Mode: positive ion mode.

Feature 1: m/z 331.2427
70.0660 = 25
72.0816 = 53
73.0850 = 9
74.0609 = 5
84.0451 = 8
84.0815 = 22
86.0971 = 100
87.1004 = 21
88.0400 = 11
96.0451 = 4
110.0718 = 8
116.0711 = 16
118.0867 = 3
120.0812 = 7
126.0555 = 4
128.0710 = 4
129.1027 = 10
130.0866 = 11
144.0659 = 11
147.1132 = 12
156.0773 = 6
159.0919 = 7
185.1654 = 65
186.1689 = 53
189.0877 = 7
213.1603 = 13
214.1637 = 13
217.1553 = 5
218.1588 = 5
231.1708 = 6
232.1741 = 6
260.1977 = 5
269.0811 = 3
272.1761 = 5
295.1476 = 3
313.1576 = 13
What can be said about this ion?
[M+H]+ of C16H31N3O4; a weak lead is Val-Val-Ile, CCC(C)C(NC(=O)C(NC(=O)C(N)C(C)C)C(C)C)C(=O)O or something close to it. The selected precursor is its M+1 isotope peak. Eluted at 523 s.

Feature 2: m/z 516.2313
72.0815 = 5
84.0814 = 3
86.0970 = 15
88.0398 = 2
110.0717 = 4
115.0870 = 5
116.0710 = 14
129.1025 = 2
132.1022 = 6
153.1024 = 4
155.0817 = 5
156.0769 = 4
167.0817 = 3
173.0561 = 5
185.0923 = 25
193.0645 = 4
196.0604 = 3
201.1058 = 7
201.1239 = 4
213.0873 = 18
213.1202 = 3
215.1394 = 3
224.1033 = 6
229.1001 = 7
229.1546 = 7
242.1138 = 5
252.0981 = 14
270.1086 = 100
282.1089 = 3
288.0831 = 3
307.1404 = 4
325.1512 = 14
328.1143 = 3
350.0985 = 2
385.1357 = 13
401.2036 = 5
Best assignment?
Main product ions: 270.1086 C11H16N3O5+, 213.0873 C9H13N2O4+, 185.0923 C8H13N2O3+. Best ion formula, uncertain: C21H34N5O10+. Eluted at 528 s.

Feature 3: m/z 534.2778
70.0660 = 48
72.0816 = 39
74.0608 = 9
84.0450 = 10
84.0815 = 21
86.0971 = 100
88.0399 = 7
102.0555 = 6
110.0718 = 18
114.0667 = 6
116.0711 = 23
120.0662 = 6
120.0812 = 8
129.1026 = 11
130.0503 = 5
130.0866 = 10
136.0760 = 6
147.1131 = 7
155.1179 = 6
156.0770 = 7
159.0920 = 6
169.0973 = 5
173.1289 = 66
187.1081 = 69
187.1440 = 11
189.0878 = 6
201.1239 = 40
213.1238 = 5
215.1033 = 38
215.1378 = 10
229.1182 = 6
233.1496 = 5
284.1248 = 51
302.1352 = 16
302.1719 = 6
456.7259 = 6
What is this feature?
Fragment formulas: 284.1248 C12H18N3O5+, 187.1081 C8H15N2O3+, 173.1289 C8H17N2O2+, 86.0971 C5H12N+. C22H40N5O10+; most likely C22H39N5O10 as [M+H]+. No structure assigned. Eluted at 529 s.

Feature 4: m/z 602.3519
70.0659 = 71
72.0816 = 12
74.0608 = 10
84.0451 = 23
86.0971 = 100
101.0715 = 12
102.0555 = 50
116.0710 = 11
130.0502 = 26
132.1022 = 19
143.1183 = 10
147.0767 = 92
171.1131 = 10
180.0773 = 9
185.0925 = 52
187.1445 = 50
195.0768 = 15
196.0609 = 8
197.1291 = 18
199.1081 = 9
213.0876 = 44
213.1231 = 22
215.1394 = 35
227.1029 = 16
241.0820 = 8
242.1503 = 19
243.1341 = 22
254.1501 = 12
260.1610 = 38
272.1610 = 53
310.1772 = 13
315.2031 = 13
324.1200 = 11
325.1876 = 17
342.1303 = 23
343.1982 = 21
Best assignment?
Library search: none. Formula: undetermined. Low-mass fragments fit 147.0767 C5H11N2O3+, 130.0502 C5H8NO3+, 102.0555 C4H8NO2+, 101.0715 C4H9N2O+, 86.0971 C5H12N+, 84.0451 C4H6NO+, 72.0816 C4H10N+, 70.0659 C4H8N+. Commonly read as 86.0971 (leucine or isoleucine immonium), 84.0451 (glutamate or glutamine fragment), 70.0659 (proline immonium), though other structures fit. Eluted at 534 s.

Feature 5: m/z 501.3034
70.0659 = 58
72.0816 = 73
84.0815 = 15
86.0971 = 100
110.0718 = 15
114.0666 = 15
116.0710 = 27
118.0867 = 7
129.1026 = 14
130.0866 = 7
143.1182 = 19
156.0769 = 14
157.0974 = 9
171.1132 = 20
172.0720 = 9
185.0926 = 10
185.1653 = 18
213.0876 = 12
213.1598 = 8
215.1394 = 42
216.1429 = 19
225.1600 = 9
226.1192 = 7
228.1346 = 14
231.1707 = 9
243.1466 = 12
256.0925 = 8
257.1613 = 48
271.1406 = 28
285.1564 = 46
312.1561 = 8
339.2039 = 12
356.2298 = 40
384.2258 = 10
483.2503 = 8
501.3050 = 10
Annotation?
Peaks explained: 86.0971 C5H12N+, 72.0816 C4H10N+. C22H41N6O7+; most likely C22H40N6O7 as [M+H]+. No structure assigned. Eluted at 534 s.

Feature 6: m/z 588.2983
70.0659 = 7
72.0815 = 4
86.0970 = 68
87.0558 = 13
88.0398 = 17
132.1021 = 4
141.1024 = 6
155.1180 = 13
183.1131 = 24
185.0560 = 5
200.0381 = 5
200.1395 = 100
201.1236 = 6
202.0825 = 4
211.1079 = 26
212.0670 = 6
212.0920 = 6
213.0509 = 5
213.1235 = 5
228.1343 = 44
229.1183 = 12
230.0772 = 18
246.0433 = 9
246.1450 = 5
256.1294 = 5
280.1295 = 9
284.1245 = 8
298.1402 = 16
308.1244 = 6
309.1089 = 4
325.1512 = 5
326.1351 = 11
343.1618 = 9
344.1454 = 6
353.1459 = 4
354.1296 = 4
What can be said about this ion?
C24H42N7O10+; most likely C24H41N7O10 as [M+H]+. No structure assigned. A better scan would help confirm this. Eluted at 536 s.

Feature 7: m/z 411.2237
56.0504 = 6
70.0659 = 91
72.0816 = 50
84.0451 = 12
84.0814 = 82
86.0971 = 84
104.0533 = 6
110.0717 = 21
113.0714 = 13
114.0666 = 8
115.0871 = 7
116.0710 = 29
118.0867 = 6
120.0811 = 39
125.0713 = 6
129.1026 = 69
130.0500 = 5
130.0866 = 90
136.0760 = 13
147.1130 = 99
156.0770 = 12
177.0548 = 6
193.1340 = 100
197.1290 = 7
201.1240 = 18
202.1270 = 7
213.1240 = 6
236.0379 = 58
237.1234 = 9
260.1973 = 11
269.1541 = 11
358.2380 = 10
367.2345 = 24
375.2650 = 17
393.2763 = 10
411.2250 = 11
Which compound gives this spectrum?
Best ion formula, uncertain: C19H31N4O6+. Another ion of the same compound would help confirm this. Eluted at 536 s.

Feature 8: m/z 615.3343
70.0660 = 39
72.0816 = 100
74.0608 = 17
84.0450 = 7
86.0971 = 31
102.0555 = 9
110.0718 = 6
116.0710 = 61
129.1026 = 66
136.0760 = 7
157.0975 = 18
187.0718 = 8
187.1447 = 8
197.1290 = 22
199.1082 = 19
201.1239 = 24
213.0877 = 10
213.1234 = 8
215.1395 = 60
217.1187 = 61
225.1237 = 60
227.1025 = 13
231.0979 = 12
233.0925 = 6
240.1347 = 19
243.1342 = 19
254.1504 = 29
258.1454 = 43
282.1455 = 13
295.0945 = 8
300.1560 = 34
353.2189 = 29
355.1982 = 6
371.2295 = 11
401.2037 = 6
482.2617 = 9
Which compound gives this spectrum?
Fragments: 225.1237 C11H17N2O3+, 217.1187 C9H17N2O4+, 215.1395 C10H19N2O3+, 129.1026 C6H13N2O+, 116.0710 C5H10NO2+, 72.0816 C4H10N+. C27H47N6O10+; most likely C27H46N6O10 as [M+H]+. No structure assigned. Eluted at 537 s.

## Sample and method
Sample origin: Mus musculus
Instrument: Q-Exactive
Study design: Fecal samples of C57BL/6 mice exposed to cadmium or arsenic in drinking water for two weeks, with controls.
Medium: drinking water
Material: feces
Time: 2 weeks exposure
Method: nanoLC Q-Exactive positive DDA
Strain: C57BL/6
Study: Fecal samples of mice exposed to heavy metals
